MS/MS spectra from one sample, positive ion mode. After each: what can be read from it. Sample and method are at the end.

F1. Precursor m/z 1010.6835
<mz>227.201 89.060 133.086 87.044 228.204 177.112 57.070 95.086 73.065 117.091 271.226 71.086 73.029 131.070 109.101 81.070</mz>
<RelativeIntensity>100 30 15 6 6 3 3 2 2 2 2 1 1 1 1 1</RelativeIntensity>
<label>"C14H27O2+" "C4H9O2+" "" "C4H7O2+" "" "" "" "" "" "" "" "" "" "" "" ""</label>
Call: C48H100NO20+; most likely C48H96O20 as [M+NH4]+. No structure assigned. Estimated probability 0.89. Elutes at 396 s.
Chance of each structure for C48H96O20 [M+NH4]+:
- CCCCCCCCCCCC(=O)OCCOCCOCCOCCOCCOCCOCCOCCOCCOCCOCCOCCOCCOCCOCCOCCOCCOCCO (in silico) 19%
- other 81%

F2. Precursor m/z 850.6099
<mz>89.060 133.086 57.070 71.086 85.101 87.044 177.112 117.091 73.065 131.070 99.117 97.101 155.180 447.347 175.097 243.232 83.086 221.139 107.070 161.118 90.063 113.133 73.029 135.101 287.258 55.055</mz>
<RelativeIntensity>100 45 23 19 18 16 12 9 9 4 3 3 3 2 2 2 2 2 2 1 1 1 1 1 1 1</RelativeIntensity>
<label>"C4H9O2+" "" "C4H9+" "C5H11+" "C6H13+" "C4H7O2+" "" "C6H13O2+" "C4H9O+" "" "" "" "" "" "" "" "" "" "" "" "" "" "" "" "" ""</label>
Call: Tentatively CCCCCCCCCCCOCCOCCOCCOCCOCCOCCOCCOCCOCCOCCOCCOCCOCCOCCOCCO or a related isomer (C41H84O16, [M+NH4]+). Class: Organooxygen compounds. Estimated probability 0.52. Elutes at 395 s.
Chance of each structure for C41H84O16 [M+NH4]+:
- CCCCCCCCCCCOCCOCCOCCOCCOCCOCCOCCOCCOCCOCCOCCOCCOCCOCCOCCO 40%
- other 60%

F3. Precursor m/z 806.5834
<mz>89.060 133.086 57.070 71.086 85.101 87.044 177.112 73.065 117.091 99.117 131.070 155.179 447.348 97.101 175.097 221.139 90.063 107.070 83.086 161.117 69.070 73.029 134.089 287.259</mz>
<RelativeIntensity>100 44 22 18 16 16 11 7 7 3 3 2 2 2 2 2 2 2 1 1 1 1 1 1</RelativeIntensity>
<label>"C4H9O2+" "" "C4H9+" "C5H11+" "C6H13+" "C4H7O2+" "" "C4H9O+" "C6H13O2+" "" "" "" "" "" "" "" "" "" "" "" "" "" "" ""</label>
Call: Tentatively CCCCCCCCCCCOCCOCCOCCOCCOCCOCCOCCOCCOCCOCCOCCOCCOCCOCCO or a related isomer (C39H80O15, [M+NH4]+). Class: Organooxygen compounds. Estimated probability 0.52. Elutes at 395 s.
Chance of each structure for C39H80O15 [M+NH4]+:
- CCCCCCCCCCCOCCOCCOCCOCCOCCOCCOCCOCCOCCOCCOCCOCCOCCOCCO 38%
- other 62%

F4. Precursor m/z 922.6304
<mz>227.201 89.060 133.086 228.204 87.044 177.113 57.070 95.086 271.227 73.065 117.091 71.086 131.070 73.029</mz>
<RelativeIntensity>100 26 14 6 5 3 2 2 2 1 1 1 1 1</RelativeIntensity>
<label>"C14H27O2+" "C4H9O2+" "" "" "C4H7O2+" "" "" "" "" "" "" "" "" ""</label>
Call: Tentatively CCCCCCCCCCCC(=O)OCCOCCOCCOCCOCCOCCOCCOCCOCCOCCOCCOCCOCCOCCOCCOCCO or a related isomer (C44H88O18, [M+NH4]+). Class: Fatty Acyls. Estimated probability 0.53. Elutes at 397 s.
Chance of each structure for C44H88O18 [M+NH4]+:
- CCCCCCCCCCCC(=O)OCCOCCOCCOCCOCCOCCOCCOCCOCCOCCOCCOCCOCCOCCOCCOCCO 53%
- other 47%

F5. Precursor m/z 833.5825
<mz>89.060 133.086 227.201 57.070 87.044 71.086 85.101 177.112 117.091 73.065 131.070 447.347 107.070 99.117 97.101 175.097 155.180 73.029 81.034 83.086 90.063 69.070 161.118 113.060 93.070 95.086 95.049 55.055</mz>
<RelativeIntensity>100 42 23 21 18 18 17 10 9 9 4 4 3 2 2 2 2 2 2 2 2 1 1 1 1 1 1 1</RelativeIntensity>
<label>"C4H9O2+" "" "C14H27O2+" "C4H9+" "C4H7O2+" "C5H11+" "C6H13+" "" "C6H13O2+" "C4H9O+" "" "" "" "" "" "" "" "" "" "" "" "" "" "" "" "" "" ""</label>
Call: Tentatively CCCCCCCCCCCOCCOCCOCCOCCOCCOCCOCCOCCOCCOCCOCCOCCOCCOCCOCCO or a related isomer (C41H84O16, [M+H]+). Class: Organooxygen compounds. Estimated probability 0.51. Elutes at 396 s.
Chance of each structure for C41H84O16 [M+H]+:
- CCCCCCCCCCCOCCOCCOCCOCCOCCOCCOCCOCCOCCOCCOCCOCCOCCOCCOCCO 34%
- other 66%

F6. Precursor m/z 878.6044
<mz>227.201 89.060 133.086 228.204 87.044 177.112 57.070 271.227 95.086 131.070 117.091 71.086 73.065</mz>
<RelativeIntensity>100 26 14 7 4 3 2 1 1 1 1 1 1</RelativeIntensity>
<label>"C14H27O2+" "C4H9O2+" "" "" "C4H7O2+" "" "" "" "" "" "" "" ""</label>
Call: [M+NH4]+ of C42H84O17; probably CCCCCCCCCCCC(=O)OCCOCCOCCOCCOCCOCCOCCOCCOCCOCCOCCOCCOCCOCCOCCO or a near isomer. Class: Fatty Acyls. Estimated probability 0.75. Elutes at 398 s.
Chance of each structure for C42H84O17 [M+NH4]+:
- CCCCCCCCCCCC(=O)OCCOCCOCCOCCOCCOCCOCCOCCOCCOCCOCCOCCOCCOCCOCCO 75%
- other 25%

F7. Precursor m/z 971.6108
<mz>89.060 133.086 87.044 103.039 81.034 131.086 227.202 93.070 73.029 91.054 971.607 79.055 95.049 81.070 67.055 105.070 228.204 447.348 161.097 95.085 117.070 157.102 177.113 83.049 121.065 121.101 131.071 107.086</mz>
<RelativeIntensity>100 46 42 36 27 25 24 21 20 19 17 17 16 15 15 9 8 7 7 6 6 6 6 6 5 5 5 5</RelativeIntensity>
<label>"C4H9O2+" "" "C4H7O2+" "C4H7O3+" "C5H5O+" "C10H11+" "" "C7H9+" "C3H5O2+" "C7H7+" "C46H92NaO19+ precursor" "C6H7+" "C6H7O+" "C6H9+" "C5H7+" "C8H9+" "" "C28H47O4+" "C11H13O+" "C7H11+" "C9H9+" "C12H13+" "" "C5H7O+" "C8H9O+" "C9H13+" "C6H11O3+" "C8H11+"</label>
Call: C46H92NaO19+; most likely C46H92O19 as [M+Na]+. No structure assigned. Another ion of the same compound would help confirm this. Estimated probability 0.87. Elutes at 397 s.

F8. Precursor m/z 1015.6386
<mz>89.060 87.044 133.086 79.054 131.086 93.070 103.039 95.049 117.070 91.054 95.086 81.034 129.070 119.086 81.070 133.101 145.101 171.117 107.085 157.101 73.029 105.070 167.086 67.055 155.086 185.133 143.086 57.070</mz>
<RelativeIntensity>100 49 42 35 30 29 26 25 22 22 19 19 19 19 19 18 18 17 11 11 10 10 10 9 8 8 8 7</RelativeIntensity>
<label>"C4H9O2+" "C4H7O2+" "" "C6H7+" "C10H11+" "C7H9+" "C4H7O3+" "C6H7O+" "C9H9+" "C7H7+" "C7H11+" "C5H5O+" "C10H9+" "C9H11+" "C6H9+" "" "C11H13+" "C13H15+" "C8H11+" "C12H13+" "C3H5O2+" "C8H9+" "C13H11+" "C5H7+" "C12H11+" "C14H17+" "C11H11+" "C4H9+"</label>
Call: C48H96NaO20+; most likely C48H96O20 as [M+Na]+. No structure assigned. Another ion of the same compound would help confirm this. Estimated probability 0.83. Elutes at 396 s.

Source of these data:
MS platform: Q Exactive
Study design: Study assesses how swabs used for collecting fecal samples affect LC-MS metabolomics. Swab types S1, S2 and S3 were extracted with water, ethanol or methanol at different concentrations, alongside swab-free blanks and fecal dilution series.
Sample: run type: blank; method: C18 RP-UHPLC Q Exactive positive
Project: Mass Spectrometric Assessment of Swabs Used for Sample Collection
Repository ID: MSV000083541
